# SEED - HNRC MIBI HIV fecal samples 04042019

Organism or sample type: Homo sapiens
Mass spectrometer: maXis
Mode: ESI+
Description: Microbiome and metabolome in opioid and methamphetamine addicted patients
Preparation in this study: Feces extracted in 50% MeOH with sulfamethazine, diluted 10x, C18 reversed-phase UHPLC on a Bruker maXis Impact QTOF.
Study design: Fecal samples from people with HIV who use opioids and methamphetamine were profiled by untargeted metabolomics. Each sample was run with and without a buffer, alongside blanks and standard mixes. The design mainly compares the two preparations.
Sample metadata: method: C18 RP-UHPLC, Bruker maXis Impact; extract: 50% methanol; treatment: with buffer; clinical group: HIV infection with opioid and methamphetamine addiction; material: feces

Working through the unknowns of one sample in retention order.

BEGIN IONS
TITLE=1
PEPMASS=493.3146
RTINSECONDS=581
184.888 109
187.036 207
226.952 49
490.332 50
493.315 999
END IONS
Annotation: Best ion formula, uncertain: C26H46NaO7+. This ion alone may not settle the call.

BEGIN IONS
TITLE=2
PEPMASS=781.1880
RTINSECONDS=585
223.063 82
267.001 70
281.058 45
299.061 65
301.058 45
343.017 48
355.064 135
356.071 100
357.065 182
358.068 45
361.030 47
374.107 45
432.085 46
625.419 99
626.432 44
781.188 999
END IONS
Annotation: Reads as siloxane background ion. (p = 0.95)

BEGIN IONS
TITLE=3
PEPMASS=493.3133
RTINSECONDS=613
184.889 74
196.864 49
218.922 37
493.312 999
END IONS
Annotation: Best ion formula, uncertain: C26H46NaO7+. This ion alone may not settle the call.

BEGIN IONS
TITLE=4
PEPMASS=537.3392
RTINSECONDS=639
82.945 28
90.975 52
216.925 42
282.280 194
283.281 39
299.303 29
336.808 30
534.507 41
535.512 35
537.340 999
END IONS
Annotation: Best ion formula, uncertain: C28H50NaO8+. This ion alone may not settle the call.

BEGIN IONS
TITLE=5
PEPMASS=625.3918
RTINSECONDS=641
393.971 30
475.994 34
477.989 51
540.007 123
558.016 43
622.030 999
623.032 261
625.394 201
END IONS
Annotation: The ion is C32H58NaO10+. This ion alone may not settle the call. Much of the strong signal is not assigned to this ion.

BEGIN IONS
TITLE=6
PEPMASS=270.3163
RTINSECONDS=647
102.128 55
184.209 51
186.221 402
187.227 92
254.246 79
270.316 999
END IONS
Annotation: The ion is C18H40N+. A better scan would help confirm this. (p = 0.91).
Assigned peaks: 102.128: C6H16N+; 186.221: C12H28N+ (C6H12 lost); 270.316: precursor

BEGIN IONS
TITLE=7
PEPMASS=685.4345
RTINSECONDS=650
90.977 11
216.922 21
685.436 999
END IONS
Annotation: The ion is C42H63NaO4P+. This ion alone may not settle the call.

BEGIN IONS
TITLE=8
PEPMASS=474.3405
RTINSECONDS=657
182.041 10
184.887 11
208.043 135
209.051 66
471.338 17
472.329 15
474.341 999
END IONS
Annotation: Formula candidates: C29H48NO2S+ (58% of fragment height). If right, neutral C29H47NO2S, [M+H]+. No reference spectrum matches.

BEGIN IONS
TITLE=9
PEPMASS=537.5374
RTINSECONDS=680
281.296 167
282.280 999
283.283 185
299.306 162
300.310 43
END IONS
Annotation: Tentatively N-[2-(hexadecanoylamino)ethyl]hexadecanamide, CCCCCCCCCCCCCCCC(=O)NCCNC(=O)CCCCCCCCCCCCCCC or a related isomer (C34H68N2O2, [M+H]+). Likely class: Fatty Acyls. (p = 0.68).
Chance of each structure for C34H68N2O2 [M+H]+: N-[2-(hexadecanoylamino)ethyl]hexadecanamide, CCCCCCCCCCCCCCCC(=O)NCCNC(=O)CCCCCCCCCCCCCCC (68%); something else (32%)
Assigned peaks: 281.296: C18H37N2+; 282.280: C18H36NO+; 299.306: C18H39N2O+

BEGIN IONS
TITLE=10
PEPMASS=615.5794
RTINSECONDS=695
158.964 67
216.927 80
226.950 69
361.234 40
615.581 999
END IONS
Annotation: Reads as inorganic or metal-containing ion. (p = 0.65)

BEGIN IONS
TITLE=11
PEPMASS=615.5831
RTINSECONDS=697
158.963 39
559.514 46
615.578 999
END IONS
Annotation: Reads as inorganic or metal-containing ion. A better scan would help confirm this. (p = 0.78)

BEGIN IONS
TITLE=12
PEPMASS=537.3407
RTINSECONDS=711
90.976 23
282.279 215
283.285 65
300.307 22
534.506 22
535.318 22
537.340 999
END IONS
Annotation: Best ion formula, uncertain: C28H50NaO8+. This ion alone may not settle the call.

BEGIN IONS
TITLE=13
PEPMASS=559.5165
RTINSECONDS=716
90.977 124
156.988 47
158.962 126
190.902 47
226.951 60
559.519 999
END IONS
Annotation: Reads as inorganic or metal-containing ion. (p = 0.65)

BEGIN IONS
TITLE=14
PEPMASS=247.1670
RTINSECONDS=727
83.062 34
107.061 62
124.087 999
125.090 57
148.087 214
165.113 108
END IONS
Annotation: Best ion formula, uncertain: C12H19N6+. (p = 0.74).
Assigned peaks: 107.061: C6H7N2+; 124.087: C6H10N3+; 148.087: C8H10N3+ (C4H9N3 lost); 165.113: C8H13N4+ (C4H6N2 lost)

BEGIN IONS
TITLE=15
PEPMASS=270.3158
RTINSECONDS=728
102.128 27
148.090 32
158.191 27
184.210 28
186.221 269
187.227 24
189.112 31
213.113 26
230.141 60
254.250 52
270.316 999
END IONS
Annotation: The ion is C18H40N+. A better scan would help confirm this.

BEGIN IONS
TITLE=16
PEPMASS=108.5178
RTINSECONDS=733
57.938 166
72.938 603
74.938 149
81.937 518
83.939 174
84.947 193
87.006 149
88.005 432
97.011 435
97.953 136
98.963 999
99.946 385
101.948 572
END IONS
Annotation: Reads as inorganic or metal-containing ion. (p = 0.80)
